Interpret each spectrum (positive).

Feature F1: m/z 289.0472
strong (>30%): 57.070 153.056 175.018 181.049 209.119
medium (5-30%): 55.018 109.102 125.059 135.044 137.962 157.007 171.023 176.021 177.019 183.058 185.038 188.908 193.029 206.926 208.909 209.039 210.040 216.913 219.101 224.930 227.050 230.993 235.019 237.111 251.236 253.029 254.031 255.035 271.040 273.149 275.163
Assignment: Mass differences fit 2 H2O to 253.029, C5H8O4 to 157.007. Fragments with one fitting formula: 109.102 C8H13+, 57.070 C4H9+, 55.018 C3H3O+. It comes off at 6.8 min.

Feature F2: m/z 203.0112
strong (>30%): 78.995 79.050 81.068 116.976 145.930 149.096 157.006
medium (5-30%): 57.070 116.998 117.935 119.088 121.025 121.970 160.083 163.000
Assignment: Mass differences fit CH2O2 to 157.006. It comes off at 6.8 min.

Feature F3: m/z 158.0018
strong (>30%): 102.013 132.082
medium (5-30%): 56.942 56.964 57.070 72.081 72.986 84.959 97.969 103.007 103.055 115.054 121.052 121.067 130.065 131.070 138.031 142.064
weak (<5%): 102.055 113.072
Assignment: Unknown. It comes off at 6.8 min.

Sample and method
Organism or sample type: Streptomyces sp.
Study design: An endophytic Streptomyces strain from Citrus was cultured in two media and analysed by LC-MS for molecular networking. Culture broth (Meio) and mycelium (Micelio) extracts, some with XAD resin, were compared.
Material: culture broth
Strain: CBMAI 2043
Medium: GYM
Title: Endophytic Streptomyces sp. CBMAI 2043
Keywords: Streptomyces, endophytic, Citrus
